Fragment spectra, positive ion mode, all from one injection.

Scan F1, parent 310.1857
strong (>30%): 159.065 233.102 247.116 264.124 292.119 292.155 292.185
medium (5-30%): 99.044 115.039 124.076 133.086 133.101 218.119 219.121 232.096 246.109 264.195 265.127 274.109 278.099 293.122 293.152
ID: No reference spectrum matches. Formula: undetermined. Fragments with one fitting formula: 133.086 C6H13O3+, 99.044 C5H7O2+. Possible markers: 133.086 (polyethylene glycol unit). Observed at 229 s.

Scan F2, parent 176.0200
strong (>30%): 88.022 [C3H6NS+ loss of C3H4OS]
medium (5-30%): 176.020 [precursor]
ID: Ion C6H10NOS2+, likely [M+H]+ of C6H9NOS2; structure open. Estimated probability 0.90. Observed at 234 s.

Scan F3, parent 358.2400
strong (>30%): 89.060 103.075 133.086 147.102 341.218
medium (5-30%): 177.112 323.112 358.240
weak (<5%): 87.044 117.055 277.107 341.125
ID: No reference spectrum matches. Formula: undetermined. Fragments with one fitting formula: 147.102 C7H15O3+, 133.086 C6H13O3+, 103.075 C5H11O2+, 89.060 C4H9O2+. Possible markers: 133.086 (polyethylene glycol unit), 89.060 (polyethylene glycol unit). Observed at 237 s.

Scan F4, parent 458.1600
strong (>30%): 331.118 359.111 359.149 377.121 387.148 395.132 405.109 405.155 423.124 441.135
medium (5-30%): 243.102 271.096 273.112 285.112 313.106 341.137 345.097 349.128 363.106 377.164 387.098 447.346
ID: Reads as metal adduct ion. Estimated probability 0.59. Observed at 231 s.

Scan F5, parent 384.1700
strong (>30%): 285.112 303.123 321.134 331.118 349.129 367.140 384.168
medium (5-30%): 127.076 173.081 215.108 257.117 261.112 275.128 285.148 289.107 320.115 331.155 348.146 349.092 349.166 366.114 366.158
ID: Reads as metal adduct ion. This scan alone may not settle the call. Estimated probability 0.68. Observed at 239 s.

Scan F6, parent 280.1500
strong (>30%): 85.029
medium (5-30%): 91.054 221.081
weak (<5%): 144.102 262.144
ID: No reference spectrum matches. Tentative formulas, best first: C10H22N3O6+ (55% of fragment height). Fragments with one fitting formula: 85.029 C4H5O2+. Observed at 227 s.

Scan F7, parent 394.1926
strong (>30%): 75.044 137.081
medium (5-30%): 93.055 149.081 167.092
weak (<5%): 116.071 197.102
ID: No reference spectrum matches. Formula: undetermined. Fragments with one fitting formula: 167.092 C6H15O5+, 149.081 C6H13O4+, 137.081 C5H13O4+, 93.055 C3H9O3+, 75.044 C3H7O2+. Observed at 227 s.

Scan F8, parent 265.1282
strong (>30%): 99.044 [C5H7O2+ loss of C6H14O5] 115.039 [C5H7O3+ loss of C6H14O4] 159.065 [C7H11O4+ loss of C4H10O3]
medium (5-30%): 87.044 [C4H7O2+ loss of C7H14O5] 89.060 [C4H9O2+ loss of C7H12O5] 133.086 [C6H13O3+ loss of C5H8O4] 145.050 [C6H9O4+ loss of C5H12O3] 233.102 [C10H17O6+ loss of CH4O]
ID: [M+H]+ of C11H20O7; best candidate, uncertain: COC(=O)CCC(=O)OCCOCCOCCO. Estimated probability 0.55. Observed at 229 s.
Candidates for C11H20O7 [M+H]+, with the chance of each: COC(=O)CCC(=O)OCCOCCOCCO (0.55); 5-[2-[2-(2-hydroxyethoxy)ethoxy]ethoxy]-5-oxopentanoic acid, O=C(O)CCCC(=O)OCCOCCOCCO (0.06); something else (0.39)

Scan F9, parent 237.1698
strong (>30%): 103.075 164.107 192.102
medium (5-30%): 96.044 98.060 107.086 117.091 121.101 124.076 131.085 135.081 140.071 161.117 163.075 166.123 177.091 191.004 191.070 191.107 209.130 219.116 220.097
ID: Ion formula C11H25O5+; adduct and structure open. This scan alone may not settle the call. Observed at 239 s.

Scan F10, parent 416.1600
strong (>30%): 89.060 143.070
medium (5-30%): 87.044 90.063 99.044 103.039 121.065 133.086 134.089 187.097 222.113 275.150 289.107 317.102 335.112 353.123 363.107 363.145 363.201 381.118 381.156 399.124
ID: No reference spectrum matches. Formula: undetermined. Fragments with one fitting formula: 143.070 C7H11O3+, 133.086 C6H13O3+, 121.065 C8H9O+, 103.039 C4H7O3+, 99.044 C5H7O2+, 89.060 C4H9O2+, 87.044 C4H7O2+. Possible markers: 133.086 (polyethylene glycol unit), 89.060 (polyethylene glycol unit). Observed at 227 s.

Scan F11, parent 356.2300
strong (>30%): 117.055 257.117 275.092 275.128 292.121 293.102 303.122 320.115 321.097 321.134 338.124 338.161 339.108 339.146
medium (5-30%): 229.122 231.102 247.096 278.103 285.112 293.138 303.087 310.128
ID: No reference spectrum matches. Formula: undetermined. Fragments with one fitting formula: 117.055 C5H9O3+. Observed at 227 s.

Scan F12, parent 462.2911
strong (>30%): 87.044 [C4H7O2+] 89.060 [C4H9O2+] 133.086 [C6H13O3+]
medium (5-30%): 95.049 [C6H7O+] 103.039 [C4H7O3+] 103.075 [C5H11O2+] 113.060 [C6H9O2+] 131.070 [C6H11O3+] 175.097 [C8H15O4+] 177.113 [C8H17O4+] 181.086 [C10H13O3+] 219.123 [C10H19O5+] 335.112 363.106 363.145 381.116 381.157 391.138 409.110 409.157 427.122 447.346
ID: Ion formula probably C19H44NO11+. Estimated probability 0.75. Observed at 238 s.
Candidates for C19H40O11 [M+NH4]+, with the chance of each: COC(O)COCCOCCOCCOCCOCCOCCOCCOCCO (0.18); OCCOCCOCCOCCOCCOCCOCCOCCOCCOCO (0.05); something else (0.77)

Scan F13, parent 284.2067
strong (>30%): 89.060 [C4H9O2+ loss of C8H21NO4] 117.091 [C6H13O2+ loss of C6H17NO4] 133.086 [C6H13O3+ loss of C6H17NO3] 224.165 267.180 [C12H27O6+ loss of NH3]
medium (5-30%): 84.081 119.086 [C9H11+ loss of C3H19NO6] 157.101 161.118 177.112 203.107 206.082 220.099 224.129 238.108 248.130 249.111 252.124 266.104 266.136 266.176 267.121
ID: Ion C12H30NO6+, likely [M+NH4]+ of C12H26O6; structure open. Estimated probability 0.95. Observed at 237 s.
Candidates for C12H26O6 [M+NH4]+, with the chance of each: 3,6,9,12,15-Pentaoxaheptadecan-1-ol, CCOCCOCCOCCOCCOCCO (0.34); something else (0.66)

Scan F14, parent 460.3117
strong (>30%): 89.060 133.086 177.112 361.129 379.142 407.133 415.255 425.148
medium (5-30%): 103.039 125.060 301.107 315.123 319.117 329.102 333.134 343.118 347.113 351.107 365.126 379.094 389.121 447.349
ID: Ion formula probably C20H46NO10+. This scan alone may not settle the call. Much of the strong signal is not assigned to this ion. Observed at 232 s.

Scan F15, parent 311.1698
strong (>30%): 89.060 [C4H9O2+] 117.055 [C5H9O3+ loss of C8H18O5] 294.133
medium (5-30%): 119.086 [C9H11+ loss of C4H16O8] 133.086 [C6H13O3+ loss of C7H14O5] 145.101 [C11H13+ loss of C2H14O8] 149.096 [C10H13O+ loss of C3H14O7] 159.081 [C11H11O+ loss of C2H16O7] 159.117 [C12H15+ loss of CH12O8] 161.096 [C11H13O+ loss of C2H14O7] 173.096 177.091 [C11H13O2+ loss of C2H14O6] 187.112 201.092 205.085 247.095 248.129 266.139 275.126 279.135 293.104 293.147
ID: Tentatively COC(=O)COCCOCCOCCOCCOCCO or a related isomer (C13H26O8, [M+H]+). Estimated probability 0.51. Observed at 226 s.
Candidates for C13H26O8 [M+H]+, with the chance of each: COC(=O)COCCOCCOCCOCCOCCO (0.21); something else (0.79)

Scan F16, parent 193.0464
strong (>30%): 88.022 [C3H6NS+ loss of C3H7NOS] 122.009 [C3H8NS2+ loss of C3H5NO]
medium (5-30%): 176.020 [C6H10NOS2+ loss of NH3]
ID: Likely (3-amino-3-oxopropyl) N,N-dimethylcarbamodithioate, CN(C)C(=S)SCCC(N)=O (C6H12N2OS2, [M+H]+). Estimated probability 0.72. Observed at 232 s.
Candidates for C6H12N2OS2 [M+H]+, with the chance of each: (3-amino-3-oxopropyl) N,N-dimethylcarbamodithioate, CN(C)C(=S)SCCC(N)=O (0.72); something else (0.28)

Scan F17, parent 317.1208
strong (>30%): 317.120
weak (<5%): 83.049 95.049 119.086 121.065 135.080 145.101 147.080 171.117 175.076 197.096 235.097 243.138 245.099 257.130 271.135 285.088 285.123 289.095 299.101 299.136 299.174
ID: Ion formula probably C12H22NaO8+. Another ion of the same compound would help confirm this. Observed at 233 s.

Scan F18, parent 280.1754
strong (>30%): 99.044 [C5H7O2+ loss of C7H19NO4] 113.060 [C6H9O2+ loss of C6H17NO4] 157.086
medium (5-30%): 85.065 [C5H9O+ loss of C7H17NO5] 133.086 [C6H13O3+ loss of C6H13NO3] 245.138 [C12H21O5+ loss of H2O + NH3]
weak (<5%): 89.060 [C4H9O2+ loss of C8H17NO4] 262.144
ID: Ion C12H26NO6+, likely [M+NH4]+ of C12H22O6; structure open. Estimated probability 0.95. Observed at 235 s.
Candidates for C12H22O6 [M+NH4]+, with the chance of each: CC(=O)CCCC(=O)OCCOCCOCCO (in silico) (0.19); something else (0.81)

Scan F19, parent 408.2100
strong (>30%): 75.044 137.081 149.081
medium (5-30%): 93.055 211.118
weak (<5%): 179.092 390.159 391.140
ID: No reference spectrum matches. Formula: undetermined. Fragments with one fitting formula: 149.081 C6H13O4+, 137.081 C5H13O4+, 93.055 C3H9O3+, 75.044 C3H7O2+. Observed at 230 s.

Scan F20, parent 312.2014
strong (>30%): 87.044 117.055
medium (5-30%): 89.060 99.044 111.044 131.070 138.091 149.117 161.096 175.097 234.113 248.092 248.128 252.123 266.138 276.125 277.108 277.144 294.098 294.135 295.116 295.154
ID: Ion C13H30NO7+, likely [M+NH4]+ of C13H26O7; structure open. Observed at 240 s.

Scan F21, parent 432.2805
strong (>30%): 89.060 [C4H9O2+ (*CCOCCO)] 133.086 [C6H13O3+ (*CCOCCOCCO)]
medium (5-30%): 87.044 [C4H7O2+] 177.112 [C8H17O4+ (*CCOCCOCCOCCO)] 415.254 [C18H39O10+ loss of NH3]
weak (<5%): 221.138
ID: Likely Nonaethylene glycol, OCCOCCOCCOCCOCCOCCOCCOCCOCCO (C18H38O10, [M+NH4]+). Likely class: Organooxygen compounds. Estimated probability 0.88. Observed at 231 s.
Candidates for C18H38O10 [M+NH4]+, with the chance of each: Nonaethylene glycol, OCCOCCOCCOCCOCCOCCOCCOCCOCCO (0.88); something else (0.12)

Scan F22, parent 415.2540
strong (>30%): 89.060 [C4H9O2+] 133.086 [C6H13O3+]
medium (5-30%): 83.049 [C5H7O+] 109.065 [C7H9O+] 149.096 [C10H13O+] 163.076 [C10H11O2+] 173.097 [C12H13O+] 175.075 [C11H11O2+] 177.112 [C8H17O4+] 217.087 [C13H13O3+ loss of C5H26O7] 231.102 287.128 315.123 316.126 333.133 334.135 352.145 361.128 362.128 379.140 380.141 398.152
ID: [M+H]+ of C18H38O10; best candidate, uncertain: Nonaethylene glycol, OCCOCCOCCOCCOCCOCCOCCOCCOCCO. Estimated probability 0.54. Observed at 232 s.
Candidates for C18H38O10 [M+H]+, with the chance of each: Nonaethylene glycol, OCCOCCOCCOCCOCCOCCOCCOCCOCCO (0.54); something else (0.46)

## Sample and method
Source given for the study: environmental samples
Instrument: Q Exactive
Study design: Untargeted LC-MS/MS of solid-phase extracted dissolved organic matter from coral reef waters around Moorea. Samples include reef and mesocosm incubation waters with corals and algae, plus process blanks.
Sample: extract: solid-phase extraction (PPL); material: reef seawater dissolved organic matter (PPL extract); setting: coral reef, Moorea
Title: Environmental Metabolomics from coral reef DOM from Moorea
